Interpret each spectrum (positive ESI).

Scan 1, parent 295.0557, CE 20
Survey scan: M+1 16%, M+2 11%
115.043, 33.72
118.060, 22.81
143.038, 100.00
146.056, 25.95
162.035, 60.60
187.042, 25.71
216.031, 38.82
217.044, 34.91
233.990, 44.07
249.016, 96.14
Mass differences fit C2H6O to 249.016. Tentative composition C13H15N2O2S2+. A better scan would help confirm this. Observed at 0.6 min.
Possible structures for C13H14N2O2S2 [M+H]+ (probability): 27% Wasalexin B, CON1C(=O)C(=CN=C(SC)SC)c2ccccc21; 6% Methoxybrassenin B, COn1cc(C(=O)N=C(SC)SC)c2ccccc21; 67% other

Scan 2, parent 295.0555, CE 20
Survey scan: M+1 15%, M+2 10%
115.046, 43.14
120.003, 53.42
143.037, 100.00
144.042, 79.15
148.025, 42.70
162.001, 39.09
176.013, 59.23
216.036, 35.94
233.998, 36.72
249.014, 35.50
Mass differences fit C2H6O to 249.014. Tentative composition C13H15N2O2S2+. A better scan would help confirm this. Observed at 0.6 min.
Possible structures for C13H14N2O2S2 [M+H]+ (probability): 27% Wasalexin B, CON1C(=O)C(=CN=C(SC)SC)c2ccccc21; 6% Methoxybrassenin B, COn1cc(C(=O)N=C(SC)SC)c2ccccc21; 67% other

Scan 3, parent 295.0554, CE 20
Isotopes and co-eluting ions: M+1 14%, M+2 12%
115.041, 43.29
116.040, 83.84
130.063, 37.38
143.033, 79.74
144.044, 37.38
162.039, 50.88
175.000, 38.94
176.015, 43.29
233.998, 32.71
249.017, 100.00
Tentative composition C13H15N2O2S2+. A better scan would help confirm this. Observed at 0.6 min.
Possible structures for C13H14N2O2S2 [M+H]+ (probability): 27% Wasalexin B, CON1C(=O)C(=CN=C(SC)SC)c2ccccc21; 6% Methoxybrassenin B, COn1cc(C(=O)N=C(SC)SC)c2ccccc21; 67% other

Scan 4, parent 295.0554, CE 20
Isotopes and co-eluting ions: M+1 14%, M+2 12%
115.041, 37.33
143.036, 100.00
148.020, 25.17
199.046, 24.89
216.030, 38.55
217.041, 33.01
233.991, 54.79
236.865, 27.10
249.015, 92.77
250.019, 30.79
Mass differences fit C2H6O to 249.015. Tentative composition C13H15N2O2S2+. A better scan would help confirm this. Observed at 0.6 min.
Possible structures for C13H14N2O2S2 [M+H]+ (probability): 27% Wasalexin B, CON1C(=O)C(=CN=C(SC)SC)c2ccccc21; 6% Methoxybrassenin B, COn1cc(C(=O)N=C(SC)SC)c2ccccc21; 67% other

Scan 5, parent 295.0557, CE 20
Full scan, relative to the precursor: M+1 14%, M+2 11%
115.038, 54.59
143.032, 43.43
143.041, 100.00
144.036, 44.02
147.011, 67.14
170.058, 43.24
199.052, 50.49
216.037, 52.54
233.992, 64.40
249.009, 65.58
Tentative composition C13H15N2O2S2+. A better scan would help confirm this. Observed at 0.6 min.
Possible structures for C13H14N2O2S2 [M+H]+ (probability): 27% Wasalexin B, CON1C(=O)C(=CN=C(SC)SC)c2ccccc21; 6% Methoxybrassenin B, COn1cc(C(=O)N=C(SC)SC)c2ccccc21; 67% other

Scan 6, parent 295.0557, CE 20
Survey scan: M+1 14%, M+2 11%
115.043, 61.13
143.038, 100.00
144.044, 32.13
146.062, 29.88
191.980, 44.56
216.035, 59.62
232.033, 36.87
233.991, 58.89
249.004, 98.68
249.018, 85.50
Tentative composition C13H15N2O2S2+. A better scan would help confirm this. Observed at 0.6 min.
Possible structures for C13H14N2O2S2 [M+H]+ (probability): 27% Wasalexin B, CON1C(=O)C(=CN=C(SC)SC)c2ccccc21; 6% Methoxybrassenin B, COn1cc(C(=O)N=C(SC)SC)c2ccccc21; 67% other

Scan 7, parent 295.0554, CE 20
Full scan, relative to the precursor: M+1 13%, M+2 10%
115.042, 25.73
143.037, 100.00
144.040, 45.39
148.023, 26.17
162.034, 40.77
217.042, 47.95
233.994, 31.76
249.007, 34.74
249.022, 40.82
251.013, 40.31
Tentative composition C13H15N2O2S2+. A better scan would help confirm this. Observed at 0.7 min.
Possible structures for C13H14N2O2S2 [M+H]+ (probability): 27% Wasalexin B, CON1C(=O)C(=CN=C(SC)SC)c2ccccc21; 6% Methoxybrassenin B, COn1cc(C(=O)N=C(SC)SC)c2ccccc21; 67% other

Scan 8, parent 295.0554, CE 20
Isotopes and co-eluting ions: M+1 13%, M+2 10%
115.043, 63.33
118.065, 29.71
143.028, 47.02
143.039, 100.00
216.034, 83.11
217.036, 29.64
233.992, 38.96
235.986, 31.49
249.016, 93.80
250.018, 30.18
Mass differences fit C2H6O to 249.016. Tentative composition C13H15N2O2S2+. A better scan would help confirm this. Observed at 0.7 min.
Possible structures for C13H14N2O2S2 [M+H]+ (probability): 27% Wasalexin B, CON1C(=O)C(=CN=C(SC)SC)c2ccccc21; 6% Methoxybrassenin B, COn1cc(C(=O)N=C(SC)SC)c2ccccc21; 67% other

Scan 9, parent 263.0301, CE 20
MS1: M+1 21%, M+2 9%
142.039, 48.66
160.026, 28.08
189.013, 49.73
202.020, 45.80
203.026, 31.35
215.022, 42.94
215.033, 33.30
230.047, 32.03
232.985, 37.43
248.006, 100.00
Tentative composition C12H11N2OS2+. Observed at 0.7 min.

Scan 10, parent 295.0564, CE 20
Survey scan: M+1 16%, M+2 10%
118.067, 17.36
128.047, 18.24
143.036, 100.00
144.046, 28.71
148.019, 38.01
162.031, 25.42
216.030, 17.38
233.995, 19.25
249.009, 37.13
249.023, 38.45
Likely formula C13H14N2O2S2 ([M+H]+, ion C13H15N2O2S2+). Observed at 0.7 min.
Possible structures for C13H14N2O2S2 [M+H]+ (probability): 43% Wasalexin B, CON1C(=O)C(=CN=C(SC)SC)c2ccccc21; 9% Methoxybrassenin B, COn1cc(C(=O)N=C(SC)SC)c2ccccc21; 48% other

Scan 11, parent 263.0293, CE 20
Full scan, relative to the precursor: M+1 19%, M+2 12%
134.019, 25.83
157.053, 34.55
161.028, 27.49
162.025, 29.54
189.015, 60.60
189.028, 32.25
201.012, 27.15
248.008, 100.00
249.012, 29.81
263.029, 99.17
Mass differences fit C2H2O3 to 189.028. Candidate ion formulas, none certain: C12H11N2OS2+ (score 0.16, explains 71%). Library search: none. Observed at 0.7 min.

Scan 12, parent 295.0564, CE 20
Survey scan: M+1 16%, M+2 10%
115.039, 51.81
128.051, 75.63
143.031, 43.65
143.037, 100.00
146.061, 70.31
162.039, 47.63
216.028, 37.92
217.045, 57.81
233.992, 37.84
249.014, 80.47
Mass differences fit C2H6O to 249.014. Tentative composition C13H15N2O2S2+. A better scan would help confirm this. Observed at 0.7 min.
Possible structures for C13H14N2O2S2 [M+H]+ (probability): 27% Wasalexin B, CON1C(=O)C(=CN=C(SC)SC)c2ccccc21; 6% Methoxybrassenin B, COn1cc(C(=O)N=C(SC)SC)c2ccccc21; 67% other

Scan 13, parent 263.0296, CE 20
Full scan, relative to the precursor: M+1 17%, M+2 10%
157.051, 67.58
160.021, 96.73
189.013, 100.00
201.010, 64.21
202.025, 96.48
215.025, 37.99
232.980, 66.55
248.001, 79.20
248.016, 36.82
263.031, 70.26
Mass differences fit CH4S to 215.025. Candidate ion formulas, none certain: C12H11N2OS2+ (score 0.46, explains 75%). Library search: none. Observed at 0.7 min.

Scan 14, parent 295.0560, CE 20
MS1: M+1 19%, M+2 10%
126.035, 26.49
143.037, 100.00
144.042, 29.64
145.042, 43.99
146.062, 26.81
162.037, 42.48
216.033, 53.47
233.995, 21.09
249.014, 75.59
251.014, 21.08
Mass differences fit C2H6O to 249.014. Tentative composition C13H15N2O2S2+. A better scan would help confirm this. Observed at 0.7 min.
Possible structures for C13H14N2O2S2 [M+H]+ (probability): 27% Wasalexin B, CON1C(=O)C(=CN=C(SC)SC)c2ccccc21; 6% Methoxybrassenin B, COn1cc(C(=O)N=C(SC)SC)c2ccccc21; 67% other

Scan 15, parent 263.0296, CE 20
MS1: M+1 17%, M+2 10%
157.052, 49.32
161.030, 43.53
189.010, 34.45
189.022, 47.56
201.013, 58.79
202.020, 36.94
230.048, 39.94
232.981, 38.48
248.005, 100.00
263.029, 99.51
Candidate ion formulas, none certain: C12H11N2OS2+ (score 0.36, explains 70%). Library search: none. Observed at 0.7 min.

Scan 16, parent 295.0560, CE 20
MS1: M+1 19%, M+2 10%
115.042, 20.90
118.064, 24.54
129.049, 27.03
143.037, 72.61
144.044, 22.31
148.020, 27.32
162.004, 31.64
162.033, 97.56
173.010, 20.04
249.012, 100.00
Tentative composition C13H15N2O2S2+. A better scan would help confirm this. Observed at 0.7 min.
Possible structures for C13H14N2O2S2 [M+H]+ (probability): 27% Wasalexin B, CON1C(=O)C(=CN=C(SC)SC)c2ccccc21; 6% Methoxybrassenin B, COn1cc(C(=O)N=C(SC)SC)c2ccccc21; 67% other

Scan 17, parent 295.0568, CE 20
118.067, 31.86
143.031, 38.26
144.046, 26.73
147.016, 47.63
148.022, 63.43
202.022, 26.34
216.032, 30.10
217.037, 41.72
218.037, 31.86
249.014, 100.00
Mass differences fit C2H6O to 249.014. Tentative composition C13H15N2O2S2+. A better scan would help confirm this. Observed at 0.7 min.
Possible structures for C13H14N2O2S2 [M+H]+ (probability): 27% Wasalexin B, CON1C(=O)C(=CN=C(SC)SC)c2ccccc21; 6% Methoxybrassenin B, COn1cc(C(=O)N=C(SC)SC)c2ccccc21; 67% other

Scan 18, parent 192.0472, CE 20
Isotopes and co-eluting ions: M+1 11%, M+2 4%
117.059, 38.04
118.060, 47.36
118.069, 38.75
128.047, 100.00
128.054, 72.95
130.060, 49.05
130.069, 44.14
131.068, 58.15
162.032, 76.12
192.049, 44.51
Tentative composition C10H10NOS+. A better scan would help confirm this. Much of the strong signal is not assigned to this ion. Observed at 0.7 min.

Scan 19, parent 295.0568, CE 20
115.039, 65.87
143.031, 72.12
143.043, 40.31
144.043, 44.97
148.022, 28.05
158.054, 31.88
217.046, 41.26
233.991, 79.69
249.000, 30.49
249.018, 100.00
Mass differences fit C2H6O to 249.018. Tentative composition C13H15N2O2S2+. A better scan would help confirm this. Observed at 0.7 min.
Possible structures for C13H14N2O2S2 [M+H]+ (probability): 27% Wasalexin B, CON1C(=O)C(=CN=C(SC)SC)c2ccccc21; 6% Methoxybrassenin B, COn1cc(C(=O)N=C(SC)SC)c2ccccc21; 67% other

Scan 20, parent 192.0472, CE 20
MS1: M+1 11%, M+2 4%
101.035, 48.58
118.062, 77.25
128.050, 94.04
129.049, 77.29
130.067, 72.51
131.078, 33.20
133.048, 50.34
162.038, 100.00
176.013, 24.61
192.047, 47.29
Mass differences fit CH2O to 162.038. Tentative composition C10H10NOS+. Much of the strong signal is not assigned to this ion. Observed at 0.7 min.

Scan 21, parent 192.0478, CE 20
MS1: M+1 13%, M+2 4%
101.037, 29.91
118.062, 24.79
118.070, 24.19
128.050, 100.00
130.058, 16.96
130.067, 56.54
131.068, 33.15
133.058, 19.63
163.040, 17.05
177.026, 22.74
Tentative composition C10H10NOS+. Observed at 0.7 min.

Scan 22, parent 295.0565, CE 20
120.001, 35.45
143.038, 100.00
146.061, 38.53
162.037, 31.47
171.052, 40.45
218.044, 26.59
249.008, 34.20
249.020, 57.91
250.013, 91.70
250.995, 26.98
Tentative composition C13H15N2O2S2+. Observed at 0.7 min.
Possible structures for C13H14N2O2S2 [M+H]+ (probability): 38% Wasalexin B, CON1C(=O)C(=CN=C(SC)SC)c2ccccc21; 6% Methoxybrassenin B, COn1cc(C(=O)N=C(SC)SC)c2ccccc21; 56% other

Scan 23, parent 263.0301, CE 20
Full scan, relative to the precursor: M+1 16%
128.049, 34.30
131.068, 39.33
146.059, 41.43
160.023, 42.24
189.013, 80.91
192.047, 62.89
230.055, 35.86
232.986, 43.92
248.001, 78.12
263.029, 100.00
Formula: undetermined. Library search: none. Observed at 0.7 min.

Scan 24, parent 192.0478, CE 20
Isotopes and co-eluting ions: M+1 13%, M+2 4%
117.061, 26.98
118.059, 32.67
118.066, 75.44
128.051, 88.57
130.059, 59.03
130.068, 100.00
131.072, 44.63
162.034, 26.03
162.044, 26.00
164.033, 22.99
Tentative composition C10H10NOS+. Much of the strong signal is not assigned to this ion. Observed at 0.7 min.

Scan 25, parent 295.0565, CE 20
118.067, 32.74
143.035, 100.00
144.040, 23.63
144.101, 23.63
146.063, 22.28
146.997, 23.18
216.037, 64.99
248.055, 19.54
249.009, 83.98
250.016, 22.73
Tentative composition C13H15N2O2S2+. Much of the strong signal is not assigned to this ion. Observed at 0.7 min.

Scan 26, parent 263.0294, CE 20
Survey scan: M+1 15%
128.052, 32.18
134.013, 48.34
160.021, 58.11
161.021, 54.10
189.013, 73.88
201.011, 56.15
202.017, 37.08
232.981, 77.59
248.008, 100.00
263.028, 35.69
Formula: undetermined. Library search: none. Observed at 0.7 min.

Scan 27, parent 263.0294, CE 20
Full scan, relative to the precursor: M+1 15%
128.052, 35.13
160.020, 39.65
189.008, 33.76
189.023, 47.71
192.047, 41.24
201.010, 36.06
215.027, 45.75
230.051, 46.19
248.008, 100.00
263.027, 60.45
Mass differences fit CH4S to 215.027. Candidate ion formulas, none certain: C12H11N2OS2+ (score 0.14, explains 70%). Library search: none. Observed at 0.7 min.

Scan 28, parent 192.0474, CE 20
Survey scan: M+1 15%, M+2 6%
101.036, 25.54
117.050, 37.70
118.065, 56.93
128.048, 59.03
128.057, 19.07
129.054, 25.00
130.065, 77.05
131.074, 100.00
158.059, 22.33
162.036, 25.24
Mass differences fit CH2O to 162.036, H2S to 158.059. Tentative composition C10H10NOS+. A better scan would help confirm this. Observed at 0.7 min.

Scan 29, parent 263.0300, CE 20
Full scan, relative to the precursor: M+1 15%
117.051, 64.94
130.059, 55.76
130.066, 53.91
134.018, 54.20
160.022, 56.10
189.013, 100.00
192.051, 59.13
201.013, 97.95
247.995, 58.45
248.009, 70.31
Candidate ion formulas, none certain: C12H11N2OS2+ (score 0.21, explains 61%). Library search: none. Observed at 0.7 min.

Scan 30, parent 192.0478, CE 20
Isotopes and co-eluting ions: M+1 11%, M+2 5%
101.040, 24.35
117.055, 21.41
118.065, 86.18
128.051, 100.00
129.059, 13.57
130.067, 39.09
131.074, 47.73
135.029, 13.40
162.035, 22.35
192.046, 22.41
Tentative composition C10H10NOS+. Observed at 0.8 min.

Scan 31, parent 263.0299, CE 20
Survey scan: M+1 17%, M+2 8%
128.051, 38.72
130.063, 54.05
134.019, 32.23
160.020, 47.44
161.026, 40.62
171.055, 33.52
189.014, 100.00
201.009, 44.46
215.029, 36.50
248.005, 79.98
Mass differences fit CH4S to 215.029. Formula: undetermined. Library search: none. Observed at 0.8 min.

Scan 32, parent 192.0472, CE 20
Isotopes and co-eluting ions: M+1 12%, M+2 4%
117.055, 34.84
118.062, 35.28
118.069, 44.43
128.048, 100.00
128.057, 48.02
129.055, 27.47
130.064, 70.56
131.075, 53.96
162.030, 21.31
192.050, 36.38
Tentative composition C10H10NOS+. A better scan would help confirm this. Much of the strong signal is not assigned to this ion. Observed at 0.8 min.

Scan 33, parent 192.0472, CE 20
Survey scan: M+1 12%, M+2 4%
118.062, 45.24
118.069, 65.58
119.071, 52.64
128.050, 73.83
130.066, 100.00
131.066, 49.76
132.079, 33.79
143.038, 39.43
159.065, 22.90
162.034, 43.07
Tentative composition C10H10NOS+. Observed at 0.8 min.

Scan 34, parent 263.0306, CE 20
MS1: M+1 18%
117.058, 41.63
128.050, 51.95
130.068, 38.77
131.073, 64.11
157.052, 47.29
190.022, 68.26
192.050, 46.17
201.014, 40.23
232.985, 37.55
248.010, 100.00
Small ions: 128.050 C9H6N+. Candidate ion formulas, none certain: C12H11N2OS2+ (score 0.23, explains 78%). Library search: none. Observed at 0.8 min.

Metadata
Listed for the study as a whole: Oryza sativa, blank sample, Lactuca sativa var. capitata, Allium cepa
Instrument: Waters Xevo G2 Q-Tof
Sample metadata: tissue: leaf, stem; organism: Eutrema japonicum
Project: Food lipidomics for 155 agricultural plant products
